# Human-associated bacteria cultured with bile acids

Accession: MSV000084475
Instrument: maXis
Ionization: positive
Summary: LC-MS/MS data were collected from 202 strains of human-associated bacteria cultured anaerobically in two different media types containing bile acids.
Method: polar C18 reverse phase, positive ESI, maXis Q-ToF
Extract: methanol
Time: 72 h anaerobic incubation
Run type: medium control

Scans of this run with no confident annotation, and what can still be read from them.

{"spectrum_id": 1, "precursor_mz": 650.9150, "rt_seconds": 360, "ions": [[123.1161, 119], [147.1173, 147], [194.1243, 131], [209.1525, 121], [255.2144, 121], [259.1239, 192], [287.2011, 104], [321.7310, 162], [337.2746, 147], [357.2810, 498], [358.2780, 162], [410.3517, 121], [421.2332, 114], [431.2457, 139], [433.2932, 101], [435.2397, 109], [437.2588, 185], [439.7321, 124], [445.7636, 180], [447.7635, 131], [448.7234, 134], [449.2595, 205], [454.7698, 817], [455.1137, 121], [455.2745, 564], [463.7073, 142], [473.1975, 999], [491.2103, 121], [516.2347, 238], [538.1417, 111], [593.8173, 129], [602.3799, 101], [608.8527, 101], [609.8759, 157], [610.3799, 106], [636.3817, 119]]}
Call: By mass alone: 147.1173 C11H15+, 123.1161 C9H15+.

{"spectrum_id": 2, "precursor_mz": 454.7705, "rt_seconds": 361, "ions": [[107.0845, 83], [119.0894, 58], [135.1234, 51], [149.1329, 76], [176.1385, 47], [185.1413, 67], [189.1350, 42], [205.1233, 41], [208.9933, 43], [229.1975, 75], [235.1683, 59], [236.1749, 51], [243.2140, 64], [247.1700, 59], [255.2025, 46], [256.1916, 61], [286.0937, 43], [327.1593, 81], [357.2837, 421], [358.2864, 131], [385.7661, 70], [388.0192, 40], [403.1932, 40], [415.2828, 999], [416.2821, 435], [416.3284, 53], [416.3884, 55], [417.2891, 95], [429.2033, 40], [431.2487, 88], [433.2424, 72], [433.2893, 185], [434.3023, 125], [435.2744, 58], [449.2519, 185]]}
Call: By mass alone: 149.1329 C11H17+, 107.0845 C8H11+.

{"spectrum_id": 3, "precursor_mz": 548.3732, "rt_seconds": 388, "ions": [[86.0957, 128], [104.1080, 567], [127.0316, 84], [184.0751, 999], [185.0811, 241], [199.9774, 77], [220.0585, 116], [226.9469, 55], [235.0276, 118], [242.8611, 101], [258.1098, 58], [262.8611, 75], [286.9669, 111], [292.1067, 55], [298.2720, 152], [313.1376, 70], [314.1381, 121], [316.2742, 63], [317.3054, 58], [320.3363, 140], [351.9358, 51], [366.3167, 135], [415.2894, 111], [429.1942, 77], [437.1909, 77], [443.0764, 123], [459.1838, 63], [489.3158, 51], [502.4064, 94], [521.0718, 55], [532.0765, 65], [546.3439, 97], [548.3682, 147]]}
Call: Probably LPC 20:2, C28H54NO7P, as [M+H]+.

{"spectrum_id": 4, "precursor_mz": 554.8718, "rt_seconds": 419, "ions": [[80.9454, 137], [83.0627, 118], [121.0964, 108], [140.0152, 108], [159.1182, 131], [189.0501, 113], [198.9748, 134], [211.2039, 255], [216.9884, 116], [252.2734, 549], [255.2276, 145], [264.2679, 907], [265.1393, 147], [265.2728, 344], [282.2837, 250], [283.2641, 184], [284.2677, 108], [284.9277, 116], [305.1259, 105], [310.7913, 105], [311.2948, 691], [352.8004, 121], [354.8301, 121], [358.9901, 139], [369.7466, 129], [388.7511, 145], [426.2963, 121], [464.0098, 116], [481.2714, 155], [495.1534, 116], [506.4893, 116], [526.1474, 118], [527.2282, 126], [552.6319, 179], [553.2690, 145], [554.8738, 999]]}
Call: By mass alone: 121.0964 C4H13N2O2+.
